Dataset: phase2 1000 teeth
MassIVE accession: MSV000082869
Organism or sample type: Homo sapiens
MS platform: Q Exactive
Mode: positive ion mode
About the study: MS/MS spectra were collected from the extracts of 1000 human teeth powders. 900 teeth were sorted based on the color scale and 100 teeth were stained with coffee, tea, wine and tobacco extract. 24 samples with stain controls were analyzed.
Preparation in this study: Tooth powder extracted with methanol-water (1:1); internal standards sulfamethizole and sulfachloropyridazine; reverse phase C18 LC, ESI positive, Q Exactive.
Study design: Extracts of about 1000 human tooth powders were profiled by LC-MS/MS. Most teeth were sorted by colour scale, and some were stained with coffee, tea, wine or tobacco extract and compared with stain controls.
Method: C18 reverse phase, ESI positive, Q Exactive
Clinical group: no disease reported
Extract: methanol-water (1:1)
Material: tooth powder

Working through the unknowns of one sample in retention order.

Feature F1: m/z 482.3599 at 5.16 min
Strong [over 20%]: 104.107 [C5H14NO+], 482.361 [C24H53NO6P+ precursor] | Medium [5 to 20%]: 86.096 [C5H12N+], 125.000 [C2H6O4P+], 184.073 [C5H15NO4P+]
Assignment: Probably LPC O-16:0, C24H52NO6P, as [M+H]+. (p = 0.84)

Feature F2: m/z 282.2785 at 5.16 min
Strong [over 20%]: 81.070 [C6H9+], 83.086 [C6H11+], 95.085 [C7H11+], 97.101 [C7H13+], 109.101 [C8H13+], 111.117 [C8H15+], 121.101 [C9H13+], 135.117 [C10H15+], 247.241 [C18H31+], 264.232, 265.252 [C18H33O+], 282.278 [C18H36NO+ precursor] | Medium [5 to 20%]: 85.101 [C6H13+], 93.070 [C7H9+], 97.065 [C6H9O+], 98.060 [C5H8NO+], 100.075 [C5H10NO+], 107.086 [C8H11+], 111.044, 111.080 [C7H11O+], 114.091 [C6H12NO+], 123.117 [C9H15+], 125.096 [C8H13O+], 128.107 [C7H14NO+], 134.068, 139.111 [C9H15O+], 149.133 [C11H17+], 163.148
Assignment: A weak lead: FA 18:1 amide, C18H35NO, [M+H]+. (p = 0.52)

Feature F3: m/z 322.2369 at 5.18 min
Strong [over 20%]: 262.253, 299.061, 322.239 [C19H32NO3+ precursor] | Medium [5 to 20%]: 81.070 [C6H9+], 85.101 [C6H13+], 89.060, 94.065 [C6H8N+], 95.085 [C7H11+], 105.070 [C8H9+], 107.086 [C8H11+], 109.101 [C8H13+], 119.085 [C9H11+], 121.101 [C9H13+], 151.096, 245.227 [C18H29+], 276.233 [C18H30NO+], 283.030, 304.229 | Weak [up to 5%]: 79.054 [C6H7+], 82.065 [C5H8N+], 83.086 [C6H11+], 93.070 [C7H9+], 133.101 [C10H13+], 135.117 [C10H15+], 281.051, 304.264
Assignment: Tentative composition C19H32NO3+. (p = 0.86)

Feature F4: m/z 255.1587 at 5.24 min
Strong [over 20%]: 83.086 [C6H11+], 87.044 [C4H7O2+] | Medium [5 to 20%]: 81.070 [C6H9+], 93.070 [C7H9+], 95.085 [C7H11+], 97.101 [C7H13+], 107.085 [C8H11+], 109.101 [C8H13+], 121.101 [C9H13+], 123.117 [C9H15+], 135.117 [C10H15+], 137.132 [C10H17+], 149.132 [C11H17+], 219.211 | Weak [up to 5%]: 163.148 [C12H19+]
Assignment: Ion C14H23O4+, likely [M+H]+ of C14H22O4; structure open. (p = 0.86).
Ranked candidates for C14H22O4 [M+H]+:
- 6-(2-methylprop-2-enoyloxy)hexyl 2-methylprop-2-enoate, C=C(C)C(=O)OCCCCCCOC(=O)C(=C)C: 0.47
- 6-but-2-enoyloxyhexyl but-2-enoate, CC=CC(=O)OCCCCCCOC(=O)C=CC: 0.13
- C=C(C)C(=O)OCCC(C)CCOC(=O)C(=C)C: 0.04
- not listed: 0.36

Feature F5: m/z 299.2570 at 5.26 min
Strong [over 20%]: 81.070 [C6H9+], 83.086 [C6H11+], 95.085 [C7H11+], 97.101 [C7H13+], 107.085 [C8H11+], 109.101 [C8H13+], 111.117 [C8H15+], 119.085 [C9H11+], 121.101 [C9H13+], 123.117 [C9H15+], 133.101 [C10H13+], 135.117 [C10H15+], 147.117 [C11H15+], 149.132 [C11H17+], 161.132 [C12H17+], 163.148 [C12H19+], 175.148, 245.226 [C18H29+], 263.236 [C18H31O+] | Medium [5 to 20%]: 93.070 [C7H9+], 105.070 [C8H9+], 120.089, 125.132 [C9H17+], 151.112 [C10H15O+], 165.127, 179.143, 189.163, 193.158
Assignment: Ion C18H35O3+, likely [M+H]+ of C18H34O3; structure open. (p = 0.79).
Ranked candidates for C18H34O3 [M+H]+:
- FA 18:1+1O, CCCCCCCCC1OC1CCCCCCCC(=O)O: 0.31
- 10-Oxooctadecanoic acid, CCCCCCCCC(=O)CCCCCCCCC(=O)O: 0.05
- 12-Oxooctadecanoic acid, CCCCCCC(=O)CCCCCCCCCCC(=O)O: 0.04
- not listed: 0.60

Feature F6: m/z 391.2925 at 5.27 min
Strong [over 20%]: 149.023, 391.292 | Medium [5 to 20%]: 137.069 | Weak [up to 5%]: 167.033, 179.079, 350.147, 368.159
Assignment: The ion is C21H40N2NaO3+.

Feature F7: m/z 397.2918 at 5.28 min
Strong [over 20%]: 119.085 [C9H11+], 397.292 [C21H42NaO5+ precursor] | Medium [5 to 20%]: 98.984
Assignment: Probably MG 18:0;O, C21H42O5, as [M+Na]+. Another ion of the same compound would help confirm this. (p = 0.78)

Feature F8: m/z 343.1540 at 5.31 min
Strong [over 20%]: 105.033 [C7H5O+], 163.075 [C10H11O2+]
Assignment: Tentatively Di(propylene glycol) dibenzoate, CC(COCC(C)OC(=O)c1ccccc1)OC(=O)c1ccccc1 (C20H22O5, [M+H]+). Class: Benzene and substituted derivatives. (p = 0.60).
Ranked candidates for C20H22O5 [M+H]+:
- Di(propylene glycol) dibenzoate, CC(COCC(C)OC(=O)c1ccccc1)OC(=O)c1ccccc1: 0.60
- 2-(2-benzoyloxypropoxy)propyl benzoate, CC(COC(=O)c1ccccc1)OCC(C)OC(=O)c1ccccc1: 0.11
- 3-(3-benzoyloxypropoxy)propyl benzoate, O=C(OCCCOCCCOC(=O)c1ccccc1)c1ccccc1: 0.10
- 2-(1-benzoyloxypropan-2-yloxy)propyl benzoate, CC(COC(=O)c1ccccc1)OC(C)COC(=O)c1ccccc1: 0.09
- not listed: 0.10

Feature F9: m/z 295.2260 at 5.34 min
Strong [over 20%]: 79.054 [C6H7+], 81.070 [C6H9+], 93.070 [C7H9+], 95.049 [C6H7O+], 107.085 [C8H11+], 133.101 [C10H13+], 151.112 [C10H15O+], 161.132 [C12H17+], 277.216 [C18H29O2+] | Medium [5 to 20%]: 81.034 [C5H5O+], 83.049 [C5H7O+], 83.086 [C6H11+], 91.054 [C7H7+], 95.085 [C7H11+], 97.101 [C7H13+], 105.070 [C8H9+], 109.101 [C8H13+], 119.085 [C9H11+], 121.101 [C9H13+], 125.096 [C8H13O+], 135.117 [C10H15+], 147.117 [C11H15+], 149.132 [C11H17+], 163.148 [C12H19+], 171.117, 231.210 [C17H27+], 241.195 [C18H25+], 259.205 [C18H27O+]
Assignment: A weak lead: FA 18:3;O, C18H30O3, [M+H]+. (p = 0.55)

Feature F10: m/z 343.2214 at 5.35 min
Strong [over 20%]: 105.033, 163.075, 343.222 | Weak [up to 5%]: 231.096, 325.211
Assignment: Formula candidates: C17H31N2O5+ 0.90. The first would be C17H30N2O5 as [M+H]+. Under C17H31N2O5+: assigned ions: 325.211 C17H29N2O4+, 163.075 C10H11O2+, 105.033 C7H5O+. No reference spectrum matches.

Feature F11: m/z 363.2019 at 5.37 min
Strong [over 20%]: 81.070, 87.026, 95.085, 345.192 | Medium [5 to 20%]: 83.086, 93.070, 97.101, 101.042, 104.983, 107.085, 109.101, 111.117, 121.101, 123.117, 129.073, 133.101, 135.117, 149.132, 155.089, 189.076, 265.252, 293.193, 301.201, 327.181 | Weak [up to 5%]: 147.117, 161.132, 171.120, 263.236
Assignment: Precursor loses H2O to 345.192, 2 H2O to 327.181. Fragments with one fitting formula: 149.132 C11H17+, 135.117 C10H15+, 133.101 C10H13+, 123.117 C9H15+, 121.101 C9H13+, 111.117 C8H15+, 109.101 C8H13+, 107.085 C8H11+, 97.101 C7H13+, 95.085 C7H11+, 93.070 C7H9+, 83.086 C6H11+, 81.070 C6H9+. Formula candidates: C18H35O3S2+ 0.08. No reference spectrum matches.

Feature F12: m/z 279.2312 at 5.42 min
Strong [over 20%]: 81.070 [C6H9+], 95.085 [C7H11+], 109.101 [C8H13+], 149.023, 261.221 [C18H29O+], 279.231 [C18H31O2+ precursor] | Medium [5 to 20%]: 79.054 [C6H7+], 93.070 [C7H9+], 107.085 [C8H11+], 121.101 [C9H13+], 123.117 [C9H15+], 135.117 [C10H15+], 147.117 [C11H15+], 243.210 [C18H27+] | Weak [up to 5%]: 99.080 [C6H11O+], 119.085 [C9H11+], 133.101 [C10H13+], 137.132 [C10H17+], 149.132 [C11H17+], 161.132 [C12H17+], 173.132
Assignment: The ion is C18H31O2+. Class: Fatty Acyls. (p = 1.00)

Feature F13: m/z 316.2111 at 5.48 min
Strong [over 20%]: 127.075 [C7H11O2+] | Medium [5 to 20%]: 123.117 [C9H15+], 155.106 [C9H15O2+], 288.231
Assignment: Ion C16H30NO5+, likely [M+NH4]+ of C16H26O5; structure open. (p = 0.78)

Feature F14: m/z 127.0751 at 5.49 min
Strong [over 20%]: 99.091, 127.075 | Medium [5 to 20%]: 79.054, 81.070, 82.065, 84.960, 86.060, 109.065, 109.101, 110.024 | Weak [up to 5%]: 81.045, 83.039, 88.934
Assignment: Ion C7H11O2+, likely [M+H]+ of C7H10O2; structure open.

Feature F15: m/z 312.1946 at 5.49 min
Strong [over 20%]: 164.107 [C10H14NO+], 312.195 [C20H26NO2+ precursor] | Medium [5 to 20%]: 269.141 [C17H19NO2+•], 284.164 [C18H22NO2+], 297.172 [C19H23NO2+•] | Weak [up to 5%]: 119.085 [C9H11+], 137.096 [C9H13O+], 162.091 [C10H12NO+], 240.102 [C15H14NO2+], 268.133 [C17H18NO2+], 270.148 [C17H20NO2+], 271.157, 296.163 [C19H22NO2+]
Assignment: [M+H]+ of C20H25NO2; a weak lead is CC1=CC(=O)C(C(C)C)=CC1=Nc1cc(C(C)C)c(O)cc1C or something close to it. (p = 0.51).
Ranked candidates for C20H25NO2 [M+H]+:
- CC1=CC(=O)C(C(C)C)=CC1=Nc1cc(C(C)C)c(O)cc1C: 0.41
- not listed: 0.59

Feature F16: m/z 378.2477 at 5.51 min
Strong [over 20%]: 129.018 [C5H5O4+], 185.081 [C9H13O4+], 259.153 [C13H23O5+] | Medium [5 to 20%]: 100.076, 157.013 [C6H5O5+], 319.194, 337.206, 342.211, 343.174, 360.290 | Weak [up to 5%]: 219.175 [C15H23O+]
Assignment: Tentatively Tributyl citrate, CCCCOC(=O)CC(O)(CC(=O)OCCCC)C(=O)OCCCC (C18H32O7, [M+NH4]+). Class: Carboxylic acids and derivatives. (p = 0.69).
Ranked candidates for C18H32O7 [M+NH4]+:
- Tributyl citrate, CCCCOC(=O)CC(O)(CC(=O)OCCCC)C(=O)OCCCC: 0.69
- tris(2-methylpropyl) 2-hydroxypropane-1,2,3-tricarboxylate, CC(C)COC(=O)CC(O)(CC(=O)OCC(C)C)C(=O)OCC(C)C: 0.05
- dibutyl 2-(1-butylperoxyethenyl)-2-hydroxybutanedioate, C=C(OOCCCC)C(O)(CC(=O)OCCCC)C(=O)OCCCC: 0.03
- not listed: 0.23

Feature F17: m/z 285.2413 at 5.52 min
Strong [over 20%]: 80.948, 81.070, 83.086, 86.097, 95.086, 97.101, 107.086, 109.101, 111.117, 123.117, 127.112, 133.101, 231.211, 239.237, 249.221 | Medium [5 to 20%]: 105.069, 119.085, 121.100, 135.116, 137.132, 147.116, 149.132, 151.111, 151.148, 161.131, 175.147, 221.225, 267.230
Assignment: Precursor loses 2 H2O to 249.221, CH2O2 to 239.237, 3 H2O to 231.211, CH2O2 + H2O to 221.225. Fragments with one fitting formula: 151.148 C11H19+, 127.112 C8H15O+, 123.117 C9H15+, 111.117 C8H15+, 109.101 C8H13+, 97.101 C7H13+, 95.086 C7H11+, 83.086 C6H11+, 81.070 C6H9+. No confident formula. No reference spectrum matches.

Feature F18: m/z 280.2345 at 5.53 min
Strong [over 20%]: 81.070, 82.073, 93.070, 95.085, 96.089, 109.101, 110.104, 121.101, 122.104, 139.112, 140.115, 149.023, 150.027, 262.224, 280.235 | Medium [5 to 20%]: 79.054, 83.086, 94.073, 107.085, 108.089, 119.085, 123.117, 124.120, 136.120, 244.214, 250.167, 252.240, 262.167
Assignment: The ion is C18H31O2+. The selected precursor is its M+1 isotope peak.

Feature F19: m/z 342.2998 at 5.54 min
Strong [over 20%]: 264.268 [C18H34N+], 279.231 [C18H31O2+], 301.140 | Medium [5 to 20%]: 81.070 [C6H9+], 95.086 [C7H11+], 109.101 [C8H13+], 119.085 [C9H11+], 121.101 [C9H13+], 123.116 [C9H15+], 125.096 [C8H13O+], 137.132 [C10H17+], 139.112 [C9H15O+], 149.133 [C11H17+], 306.279 [C20H36NO+], 307.262 [C20H35O2+] | Weak [up to 5%]: 93.070 [C7H9+], 135.117 [C10H15+], 252.269 [C17H34N+], 301.213
Assignment: The ion is C20H40NO3+. Class: Sphingolipids. (p = 1.00)
